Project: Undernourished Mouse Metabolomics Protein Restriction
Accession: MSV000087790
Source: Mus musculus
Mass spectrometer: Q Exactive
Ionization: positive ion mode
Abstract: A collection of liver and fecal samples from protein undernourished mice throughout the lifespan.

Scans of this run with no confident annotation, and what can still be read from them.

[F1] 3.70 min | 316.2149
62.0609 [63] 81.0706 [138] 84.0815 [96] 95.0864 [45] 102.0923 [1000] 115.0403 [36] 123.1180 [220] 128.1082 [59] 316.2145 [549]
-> Likely formula C16H29NO5 ([M+H]+, ion C16H30NO5+). A better scan would help confirm this.
Peaks:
316.2145 precursor
128.1082 C7H14NO+ (C9H16O4 lost)
123.1180 C9H15+ (C7H15NO5 lost)
102.0923 C5H12NO+
95.0864 C7H11+
84.0815 C5H10N+
81.0706 C6H9+
62.0609 C2H8NO+

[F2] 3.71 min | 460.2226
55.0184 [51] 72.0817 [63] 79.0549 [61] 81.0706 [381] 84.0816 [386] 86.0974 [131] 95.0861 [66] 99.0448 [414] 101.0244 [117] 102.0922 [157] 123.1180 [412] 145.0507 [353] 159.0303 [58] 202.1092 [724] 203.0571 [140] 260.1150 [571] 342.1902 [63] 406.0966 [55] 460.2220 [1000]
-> Tentative composition C19H34N5O6S+. The call may need more than this one scan.
Peaks:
460.2220 precursor
260.1150 C11H18NO6+
123.1180 C9H15+
102.0922 C5H12NO+
101.0244 C4H5O3+
99.0448 C5H7O2+
95.0861 C7H11+
86.0974 C5H12N+
84.0816 C5H10N+
81.0706 C6H9+
79.0549 C6H7+
72.0817 C4H10N+
55.0184 C3H3O+

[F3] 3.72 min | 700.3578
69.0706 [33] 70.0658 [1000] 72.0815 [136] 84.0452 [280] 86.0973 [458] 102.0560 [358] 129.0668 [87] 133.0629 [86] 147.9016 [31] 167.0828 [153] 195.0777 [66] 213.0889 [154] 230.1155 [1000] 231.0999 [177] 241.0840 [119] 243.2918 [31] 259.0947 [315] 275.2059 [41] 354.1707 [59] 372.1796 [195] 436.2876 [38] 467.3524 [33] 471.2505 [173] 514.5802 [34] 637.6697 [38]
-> Likely formula C30H49N7O12 ([M+H]+, ion C30H50N7O12+). Likely class: Carboxylic acids and derivatives. A better scan would help confirm this.
Peaks:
275.2059 C12H27N4O3+
195.0777 C9H11N2O3+
167.0828 C8H11N2O2+
129.0668 C5H9N2O2+
102.0560 C4H8NO2+
86.0973 C5H12N+
84.0452 C4H6NO+
72.0815 C4H10N+
70.0658 C4H8N+
Ranked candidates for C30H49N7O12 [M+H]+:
CCC(C)C(NC(=O)C(CCC(=O)O)NC(=O)C(N)CCC(=O)O)C(=O)NC(C(=O)N1CCCC1C(=O)NC(CC(N)=O)C(=O)O)C(C)C 43%
something else 57%

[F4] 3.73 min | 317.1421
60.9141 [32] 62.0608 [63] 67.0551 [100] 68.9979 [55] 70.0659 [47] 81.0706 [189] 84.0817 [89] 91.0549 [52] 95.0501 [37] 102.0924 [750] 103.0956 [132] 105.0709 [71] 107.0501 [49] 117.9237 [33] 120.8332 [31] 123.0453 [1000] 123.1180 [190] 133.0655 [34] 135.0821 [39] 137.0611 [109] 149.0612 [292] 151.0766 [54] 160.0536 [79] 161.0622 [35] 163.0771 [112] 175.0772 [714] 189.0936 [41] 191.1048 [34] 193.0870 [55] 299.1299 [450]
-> Tentative composition C18H21O5+. A better scan would help confirm this.
Peaks:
299.1299 C18H19O4+ (H2O lost)
193.0870 C11H13O3+ (C7H8O2 lost)
175.0772 C11H11O2+ (C7H10O3 lost)
163.0771 C10H11O2+ (C8H10O3 lost)
151.0766 C9H11O2+ (C9H10O3 lost)
149.0612 C9H9O2+ (C9H12O3 lost)
137.0611 C8H9O2+ (C10H12O3 lost)
123.1180 C9H15+ (C9H6O5 lost)
123.0453 C7H7O2+ (C11H14O3 lost)
107.0501 C7H7O+
105.0709 C8H9+
91.0549 C7H7+
81.0706 C6H9+
68.9979 C3HO2+
67.0551 C5H7+

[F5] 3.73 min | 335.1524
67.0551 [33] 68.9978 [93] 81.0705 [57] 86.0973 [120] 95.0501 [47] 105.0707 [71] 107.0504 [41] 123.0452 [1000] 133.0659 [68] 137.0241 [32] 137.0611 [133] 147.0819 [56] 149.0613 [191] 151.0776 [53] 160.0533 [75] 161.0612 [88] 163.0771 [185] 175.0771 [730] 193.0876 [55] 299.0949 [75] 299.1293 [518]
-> Mass differences fit 2 H2O to 299.1293. Low-mass fragments fit 105.0707 C8H9+, 86.0973 C5H12N+, 81.0705 C6H9+. Candidate ion formulas, none certain: C18H24ClN2O2+ 0.17.

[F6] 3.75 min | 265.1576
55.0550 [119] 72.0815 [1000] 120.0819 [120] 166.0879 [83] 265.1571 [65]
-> Tentative composition C11H25N2O3S+.
Peaks:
265.1571 precursor
120.0819 C8H10N+ (C3H15NO3S lost)
72.0815 C4H10N+ (C7H15NO3S lost)
55.0550 C4H7+

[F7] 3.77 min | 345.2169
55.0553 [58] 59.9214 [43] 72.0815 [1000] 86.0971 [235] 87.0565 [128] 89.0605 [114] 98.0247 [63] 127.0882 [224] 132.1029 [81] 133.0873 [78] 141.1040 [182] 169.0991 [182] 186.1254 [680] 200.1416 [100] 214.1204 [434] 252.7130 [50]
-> Likely formula C15H28N4O5 ([M+H]+, ion C15H29N4O5+). A better scan would help confirm this.
Peaks:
169.0991 C8H13N2O2+ (C7H16N2O3 lost)
141.1040 C7H13N2O+
133.0873 C6H13O3+
132.1029 C6H14NO2+
127.0882 C6H11N2O+
98.0247 C4H4NO2+
89.0605 C4H9O2+
87.0565 C3H7N2O+
86.0971 C5H12N+
72.0815 C4H10N+
55.0553 C4H7+
Ranked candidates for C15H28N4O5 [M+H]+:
Val-Asn-Ile, CCC(C)C(NC(=O)C(CC(N)=O)NC(=O)C(N)C(C)C)C(=O)O 14%
Val-Asn-Leu, CC(C)CC(NC(=O)C(CC(N)=O)NC(=O)C(N)C(C)C)C(=O)O 12%
something else 74%

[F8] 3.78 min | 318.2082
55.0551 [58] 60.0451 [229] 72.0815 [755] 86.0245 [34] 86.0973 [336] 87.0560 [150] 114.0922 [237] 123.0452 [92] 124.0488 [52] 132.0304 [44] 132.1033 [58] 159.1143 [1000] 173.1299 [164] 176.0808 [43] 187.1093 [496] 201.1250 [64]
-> Tentative composition C19H28NO3+. The call may need more than this one scan. Some main peaks are unassigned, so the spectrum may be mixed.

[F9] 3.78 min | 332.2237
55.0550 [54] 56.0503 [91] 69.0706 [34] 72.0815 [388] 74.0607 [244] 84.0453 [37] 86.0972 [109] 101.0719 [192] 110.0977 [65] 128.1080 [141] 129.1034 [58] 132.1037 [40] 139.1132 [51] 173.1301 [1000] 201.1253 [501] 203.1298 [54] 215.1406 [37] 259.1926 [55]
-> Tentative composition C20H30NO3+. The call may need more than this one scan. Some main peaks are unassigned, so the spectrum may be mixed.

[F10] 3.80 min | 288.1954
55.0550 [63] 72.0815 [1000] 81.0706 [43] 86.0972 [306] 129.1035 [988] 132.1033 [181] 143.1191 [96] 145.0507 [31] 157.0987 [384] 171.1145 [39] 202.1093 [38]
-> Tentative composition C13H26N3O4+. A better scan would help confirm this.
Peaks:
157.0987 C7H13N2O2+ (C6H13NO2 lost)
143.1191 C7H15N2O+ (C6H11NO3 lost)
132.1033 C6H14NO2+ (C7H12N2O2 lost)
129.1035 C6H13N2O+ (C7H13NO3 lost)
86.0972 C5H12N+
81.0706 C6H9+
72.0815 C4H10N+
55.0550 C4H7+
Ranked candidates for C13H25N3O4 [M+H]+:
Val-Gly-Ile, CCC(C)C(NC(=O)CNC(=O)C(N)C(C)C)C(=O)O 7%
Val-Gly-Leu, CC(C)CC(NC(=O)CNC(=O)C(N)C(C)C)C(=O)O 6%
something else 87%

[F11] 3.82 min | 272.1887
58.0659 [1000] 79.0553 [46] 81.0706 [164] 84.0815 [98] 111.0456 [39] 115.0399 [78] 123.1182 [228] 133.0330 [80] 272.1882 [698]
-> Low-mass fragments fit 123.1182 C9H15+, 84.0815 C5H10N+, 81.0706 C6H9+, 58.0659 C3H8N+. Candidate ion formulas, none certain: C14H26NO4+ 0.20.

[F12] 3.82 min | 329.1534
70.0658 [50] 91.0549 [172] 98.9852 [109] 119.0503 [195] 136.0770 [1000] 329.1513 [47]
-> Tentative composition C15H25N2O4S+.
Peaks:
329.1513 precursor
136.0770 C8H10NO+ (C7H15NO3S lost)
119.0503 C8H7O+
91.0549 C7H7+
70.0658 C4H8N+

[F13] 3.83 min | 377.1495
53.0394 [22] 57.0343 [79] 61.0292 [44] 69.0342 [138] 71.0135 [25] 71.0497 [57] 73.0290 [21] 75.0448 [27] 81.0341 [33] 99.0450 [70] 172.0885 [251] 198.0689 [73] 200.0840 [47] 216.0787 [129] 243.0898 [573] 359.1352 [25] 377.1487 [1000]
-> Likely Riboflavin, Cc1cc2nc3c(=O)[nH]c(=O)nc-3n(CC(O)C(O)C(O)CO)c2cc1C (C17H20N4O6, [M+H]+). Likely class: Pteridines and derivatives. A better scan would help confirm this.
Peaks:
377.1487 precursor
359.1352 C17H19N4O5+ (H2O lost)
243.0898 C12H11N4O2+ (*n1c2nc(=O)[nH]c(=O)c-2nc2cc(C)c(C)cc21)
99.0450 C5H7O2+
81.0341 C5H5O+
75.0448 C3H7O2+
71.0497 C4H7O+
71.0135 C3H3O2+
69.0342 C4H5O+
61.0292 C2H5O2+
57.0343 C3H5O+
Ranked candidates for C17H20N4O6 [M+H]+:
Riboflavin, Cc1cc2nc3c(=O)[nH]c(=O)nc-3n(CC(O)C(O)C(O)CO)c2cc1C 74%
Cc1cc2nc3[nH]c(=O)n(CC(O)C(O)C(O)CO)c(=O)c3nc2cc1C 6%
Cc1cc2nc(-c3nnco3)c(=O)n(CC(O)C(O)C(O)CO)c2cc1C 5%
something else 15%

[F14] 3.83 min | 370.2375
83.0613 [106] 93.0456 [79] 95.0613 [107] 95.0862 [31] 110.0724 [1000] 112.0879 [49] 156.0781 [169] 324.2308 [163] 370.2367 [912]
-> Tentative composition C18H32N3O5+. A better scan would help confirm this.
Peaks:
370.2367 precursor
324.2308 C17H30N3O3+ (CH2O2 lost)
112.0879 C5H10N3+
110.0724 C5H8N3+
95.0613 C5H7N2+
93.0456 C5H5N2+
83.0613 C4H7N2+

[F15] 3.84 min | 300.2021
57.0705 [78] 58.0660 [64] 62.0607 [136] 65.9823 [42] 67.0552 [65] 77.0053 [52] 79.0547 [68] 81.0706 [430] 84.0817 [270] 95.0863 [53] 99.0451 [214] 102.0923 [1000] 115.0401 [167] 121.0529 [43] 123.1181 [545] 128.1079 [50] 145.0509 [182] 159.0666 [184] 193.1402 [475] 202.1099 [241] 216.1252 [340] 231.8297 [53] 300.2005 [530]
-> Low-mass fragments fit 123.1181 C9H15+, 95.0863 C7H11+, 84.0817 C5H10N+, 81.0706 C6H9+, 79.0547 C6H7+, 67.0552 C5H7+, 62.0607 C2H8NO+, 58.0660 C3H8N+, 57.0705 C4H9+. Commonly read as 84.0817 (lysine or pipecolate immonium), though other structures fit.

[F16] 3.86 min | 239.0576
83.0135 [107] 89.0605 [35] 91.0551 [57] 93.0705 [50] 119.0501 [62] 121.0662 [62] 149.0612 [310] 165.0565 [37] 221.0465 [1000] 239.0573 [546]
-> Likely formula C11H10O6 ([M+H]+, ion C11H11O6+). A better scan would help confirm this.
Peaks:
239.0573 precursor
221.0465 C11H9O5+ (H2O lost)
149.0612 C9H9O2+ (C2H2O4 lost)
121.0662 C8H9O+ (C3H2O5 lost)
119.0501 C8H7O+ (C3H4O5 lost)
93.0705 C7H9+ (C4H2O6 lost)
91.0551 C7H7+ (C4H4O6 lost)
83.0135 C4H3O2+ (C7H8O4 lost)
